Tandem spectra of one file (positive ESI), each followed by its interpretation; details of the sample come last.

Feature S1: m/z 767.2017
97.024; 16
103.036; 25
109.027; 15 = C6H5O2+
109.104; 16
127.037; 83 = C6H7O3+
143.115; 17
145.050; 25 = C6H9O4+
165.088; 15
169.044; 15
271.080; 19 = C12H15O7+
302.038; 30
307.097; 16 = C19H15O4+
317.064; 100 = C16H13O7+
395.169; 18 = C20H27O8+
433.134; 26 = C18H25O12+
451.143; 15 = C18H27O13+
453.165; 16
763.360; 15
ID: Ion formula probably C34H39O20+. RT 200 s.

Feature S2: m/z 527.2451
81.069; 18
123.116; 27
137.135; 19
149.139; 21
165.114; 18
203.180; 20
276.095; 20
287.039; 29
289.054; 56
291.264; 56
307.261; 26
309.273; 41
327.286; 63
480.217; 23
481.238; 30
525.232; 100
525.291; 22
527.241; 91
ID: Mass differences fit CH2O2 to 481.238. Fragments with one fitting formula: 149.139 C5H17N4O+. RT 200 s.

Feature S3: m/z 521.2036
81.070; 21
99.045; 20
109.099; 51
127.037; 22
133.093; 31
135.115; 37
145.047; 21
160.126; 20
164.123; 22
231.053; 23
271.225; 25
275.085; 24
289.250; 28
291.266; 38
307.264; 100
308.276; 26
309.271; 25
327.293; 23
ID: Fragments with one fitting formula: 99.045 C5H7O2+, 81.070 C6H9+. RT 201 s.

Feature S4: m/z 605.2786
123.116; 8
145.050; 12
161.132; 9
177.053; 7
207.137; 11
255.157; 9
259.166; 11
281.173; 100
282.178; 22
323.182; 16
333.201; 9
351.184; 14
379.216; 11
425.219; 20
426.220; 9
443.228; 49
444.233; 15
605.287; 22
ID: Mass differences fit C6H10O5 to 443.228, C12H20O10 to 281.173. Fragments with one fitting formula: 161.132 C12H17+. RT 204 s.

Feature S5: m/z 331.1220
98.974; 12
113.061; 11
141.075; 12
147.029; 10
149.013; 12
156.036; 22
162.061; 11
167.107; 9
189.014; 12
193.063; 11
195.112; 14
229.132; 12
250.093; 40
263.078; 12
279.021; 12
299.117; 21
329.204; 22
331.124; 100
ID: Ion formula probably C16H19N4O2S+. This ion alone may not settle the call. RT 205 s.

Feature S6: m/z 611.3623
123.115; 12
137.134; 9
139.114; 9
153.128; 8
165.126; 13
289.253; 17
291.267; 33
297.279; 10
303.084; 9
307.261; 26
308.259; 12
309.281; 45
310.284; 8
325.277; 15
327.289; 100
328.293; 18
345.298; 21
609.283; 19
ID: Unknown. RT 206 s.

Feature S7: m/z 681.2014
145.044; 10
231.150; 6
235.170; 7 = C15H23O2+
259.111; 6 = C19H15O+
272.062; 6
299.055; 10 = C16H11O6+
314.077; 8
317.063; 17 = C16H13O7+
326.271; 5
342.085; 11
360.087; 7
375.106; 100 = C19H19O8+
376.108; 12
400.308; 7
587.747; 6
677.244; 7
679.292; 14
681.198; 7 = C31H37O17+ (precursor)
ID: Ion formula probably C31H37O17+. RT 208 s.

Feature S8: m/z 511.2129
121.093; 12
159.026; 22 = C4H8NaO5+
167.105; 12 = C10H15O2+
177.055; 48 = C10H9O3+
221.086; 18
251.111; 15 = C10H19O7+
263.161; 18
265.064; 13
291.155; 21 = C15H24NaO4+
295.154; 14 = C16H23O5+
375.163; 13
377.078; 12
426.202; 36
426.246; 19
467.215; 21
468.212; 13
485.128; 16
511.213; 100 = C23H36NaO11+ (precursor)
ID: Ion formula probably C23H36NaO11+. This scan alone may not settle the call. RT 208 s.

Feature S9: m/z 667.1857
119.088; 10
177.053; 12 = C10H9O3+
202.100; 10
205.131; 11
225.128; 11 = C16H17O+
300.791; 11
305.105; 11 = C9H21O11+
325.107; 11 = C19H17O5+
328.052; 10
346.072; 12
361.091; 100 = C18H17O8+
362.094; 33
399.212; 12 = C24H31O5+
404.220; 12
449.126; 13 = C18H25O13+
490.084; 11
494.256; 10
665.343; 10
ID: Ion formula probably C30H35O17+. RT 210 s.
Possible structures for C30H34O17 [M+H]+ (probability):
- 10% Sudachiin C, COc1cc(-c2cc(=O)c3c(O)c(OC)c(OC4OC(COC(=O)CC(C)(O)COC=O)C(O)C(O)C4O)c(OC)c3o2)ccc1O
- 6% COc1cc(-c2cc(=O)c3c(O)c(OC)c(OC(=O)CC(C)(O)CC(=O)O)c(OC)c3o2)ccc1OC1OC(CO)C(O)C(O)C1O
- 5% Sudachiin B, COc1cc(-c2cc(=O)c3c(O)c(OC)c(O)c(OC)c3o2)ccc1OC1OC(COC(=O)CC(C)(O)COC=O)C(O)C(O)C1O
- 79% something else

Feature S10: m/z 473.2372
93.065; 11
119.084; 11 = C9H11+
121.100; 81 = C9H13+
129.054; 11 = C6H9O3+
149.094; 89
150.099; 15
167.103; 54
211.082; 15 = C7H15O7+
311.148; 100 = C16H23O6+
371.210; 10
419.284; 11
430.123; 13
437.216; 13 = C23H33O8+
455.226; 10 = C23H35O9+
470.267; 17
470.754; 10
471.260; 11
473.239; 15 = C23H37O10+ (precursor)
ID: Ion formula probably C23H37O10+. This scan alone may not settle the call. RT 210 s.

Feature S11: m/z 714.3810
136.070; 6
169.132; 49 = C9H17N2O+
170.131; 6
181.097; 6 = C9H13N2O2+
197.041; 7
197.127; 35 = C10H17N2O2+
207.063; 5
294.178; 9
417.211; 10
490.263; 8
500.250; 11 = C25H34N5O6+
518.259; 13
587.351; 5
615.322; 7
696.371; 13 = C35H50N7O8+
711.406; 11
712.404; 9
714.382; 100 = C35H52N7O9+ (precursor)
ID: C35H52N7O9+; most likely C35H51N7O9 as [M+H]+. No structure assigned. This scan alone may not settle the call. RT 214 s.
Possible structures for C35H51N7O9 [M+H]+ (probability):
- 19% CC(C)C1NC(=O)C2CCCN2C(=O)C(C(C)C)NC(=O)C2CCCN2C(=O)C(C(C)O)NC(=O)CNC(=O)C(Cc2ccc(O)cc2)NC1=O (in silico)
- 81% something else

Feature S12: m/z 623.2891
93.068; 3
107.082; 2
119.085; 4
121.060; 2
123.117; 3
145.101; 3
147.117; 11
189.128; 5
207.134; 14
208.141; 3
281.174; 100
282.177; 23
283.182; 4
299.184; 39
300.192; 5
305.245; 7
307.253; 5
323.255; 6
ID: Mass differences fit C12H20O10 to 299.184. Fragments with one fitting formula: 147.117 C11H15+. RT 215 s.

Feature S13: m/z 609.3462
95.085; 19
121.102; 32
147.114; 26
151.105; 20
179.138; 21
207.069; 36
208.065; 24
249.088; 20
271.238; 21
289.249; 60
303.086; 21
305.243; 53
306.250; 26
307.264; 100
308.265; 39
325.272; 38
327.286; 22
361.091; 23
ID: Fragments with one fitting formula: 121.102 C9H13+, 95.085 C7H11+. RT 216 s.

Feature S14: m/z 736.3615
123.117; 5 = C9H15+
165.090; 5 = C10H13O2+
166.097; 4 = C8H12N3O+
167.106; 9 = C10H15O2+
207.064; 5
354.652; 5
376.669; 7
385.139; 4
387.231; 5
468.218; 7
525.227; 4
664.345; 10
692.340; 17
693.336; 7
708.359; 6
716.386; 7
733.370; 4
736.366; 100 = C35H51N7NaO9+ (precursor)
ID: C35H51N7NaO9+; most likely C35H51N7O9 as [M+Na]+. No structure assigned. This ion alone may not settle the call. RT 217 s.

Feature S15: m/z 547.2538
149.097; 31 = C10H13O+
255.133; 24
309.186; 26 = C21H25O2+
311.149; 25 = C16H23O6+
337.178; 26 = C22H25O3+
355.192; 38
393.198; 23
405.205; 30 = C26H29O4+
415.187; 22 = C27H27O4+
423.209; 70
424.216; 22
433.200; 53 = C27H29O5+
441.221; 41 = C26H33O6+
451.213; 58 = C27H31O6+
452.217; 32
469.224; 100 = C27H33O7+
488.229; 23
545.324; 24
ID: Ion formula probably C29H39O10+. RT 221 s.

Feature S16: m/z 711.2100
155.063; 13
273.149; 15 = C17H21O3+
314.041; 22
329.088; 15 = C14H17O9+
360.049; 18
372.168; 15
375.072; 65 = C18H15O9+
377.172; 13 = C24H25O4+
390.095; 16
395.173; 22
404.660; 13
405.120; 100
406.129; 33
411.107; 13 = C22H19O8+
419.175; 13
509.095; 15 = C22H21O14+
552.216; 22
709.301; 22
ID: Ion formula probably C32H39O18+. RT 222 s.

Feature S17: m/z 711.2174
137.139; 10
139.114; 9
215.177; 9 = C16H23+
251.147; 11 = C11H23O6+
261.083; 14 = C7H17O10+
273.144; 15
347.079; 17 = C10H19O13+
375.075; 59 = C11H19O14+
390.092; 23
402.098; 11
405.117; 100 = C20H21O9+
406.119; 10
421.161; 9 = C25H25O6+
517.246; 9 = C28H37O9+
554.264; 10
707.787; 9
708.363; 10
711.212; 33
ID: Ion formula probably C32H39O18+. This scan alone may not settle the call. RT 223 s.

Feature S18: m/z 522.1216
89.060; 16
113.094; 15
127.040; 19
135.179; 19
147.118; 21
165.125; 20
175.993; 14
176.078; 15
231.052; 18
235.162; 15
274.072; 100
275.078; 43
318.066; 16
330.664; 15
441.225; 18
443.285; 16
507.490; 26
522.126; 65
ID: Fragments with one fitting formula: 89.060 C4H9O2+. Commonly read as 89.060 (polyethylene glycol unit), though other structures fit. RT 225 s.

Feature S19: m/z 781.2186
125.063; 9
132.072; 9
167.086; 8 = C13H11+
171.144; 9
241.142; 9 = C13H21O4+
285.076; 9 = C16H13O5+
316.057; 21
331.049; 17 = C9H15O13+
331.080; 100 = C17H15O7+
332.079; 36
341.170; 9
377.145; 8 = C16H25O10+
395.172; 19 = C20H27O8+
395.244; 8
471.301; 9
583.739; 9
779.425; 13
781.223; 24 = C35H41O20+ (precursor)
ID: Ion formula probably C35H41O20+. This scan alone may not settle the call. RT 228 s.

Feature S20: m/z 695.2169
121.104; 15
149.094; 14
161.097; 12 = C11H13O+
162.042; 12
271.128; 14
273.145; 38 = C17H21O3+
274.157; 13
291.157; 41 = C17H23O4+
331.085; 13 = C10H19O12+
373.272; 18
374.109; 16
389.122; 100 = C20H21O8+
390.117; 34
390.148; 25
391.098; 36 = C19H19O9+
426.266; 12
435.216; 13 = C27H31O5+
455.152; 13 = C21H27O11+
ID: Ion formula probably C32H39O17+. This scan alone may not settle the call. RT 231 s.

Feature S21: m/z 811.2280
91.038; 5 = C3H7O3+
97.032; 8
145.047; 7
162.136; 5
187.061; 9 = C8H11O5+
199.984; 5
272.068; 6
313.087; 7 = C21H13O3+
346.066; 8
361.091; 100 = C18H17O8+
362.090; 11
370.142; 5
437.260; 5
479.701; 6
499.018; 5 = C15H15O19+
527.233; 5
778.305; 5
811.229; 11 = C36H43O21+ (precursor)
ID: Ion formula probably C36H43O21+. This scan alone may not settle the call. RT 231 s.

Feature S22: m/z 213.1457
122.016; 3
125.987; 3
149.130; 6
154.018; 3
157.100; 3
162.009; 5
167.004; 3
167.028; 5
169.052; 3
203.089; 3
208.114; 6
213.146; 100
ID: Ion formula C10H22NaO3+; adduct and structure open. This ion alone may not settle the call. RT 232 s.

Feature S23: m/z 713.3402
125.069; 4 = C6H9N2O+
159.090; 26 = C10H11N2+
167.114; 5 = C4H15N4O3+
170.059; 5 = C11H8NO+
195.110; 5
212.138; 6 = C10H18N3O2+
256.142; 15
284.140; 10
353.197; 6
381.190; 8
382.194; 5
500.260; 4
588.295; 5
642.300; 6 = C34H40N7O6+
643.308; 4
685.352; 30
686.351; 17
713.340; 100 = C37H45N8O7+ (precursor)
ID: C37H45N8O7+; most likely C37H44N8O7 as [M+H]+. No structure assigned. RT 234 s.
Possible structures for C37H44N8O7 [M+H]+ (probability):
- 21% CC1NC(=O)CNC(=O)CNC(=O)C(Cc2ccccc2)NC(=O)C(Cc2c[nH]c3ccccc23)NC(=O)C2CCCN2C(=O)C2CCCN2C1=O (in silico)
- 79% something else

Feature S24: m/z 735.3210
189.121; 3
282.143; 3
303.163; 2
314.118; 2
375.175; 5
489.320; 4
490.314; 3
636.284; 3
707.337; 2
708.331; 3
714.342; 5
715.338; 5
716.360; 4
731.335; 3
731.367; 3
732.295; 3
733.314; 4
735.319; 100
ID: Ion formula probably C37H44N8NaO7+. This scan alone may not settle the call. RT 238 s.

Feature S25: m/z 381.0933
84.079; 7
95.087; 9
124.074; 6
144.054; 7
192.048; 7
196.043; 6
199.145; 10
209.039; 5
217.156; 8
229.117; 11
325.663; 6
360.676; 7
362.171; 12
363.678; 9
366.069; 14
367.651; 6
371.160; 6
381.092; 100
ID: Fragments with one fitting formula: 95.087 C7H11+, 84.079 C5H10N+. Commonly read as 84.079 (lysine or pipecolate immonium), though other structures fit. RT 243 s.

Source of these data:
Organism or sample type: Citrus sinensis
Instrument: maXis 4G
Run details: material: leaf; extract: ethanol (100%)
Data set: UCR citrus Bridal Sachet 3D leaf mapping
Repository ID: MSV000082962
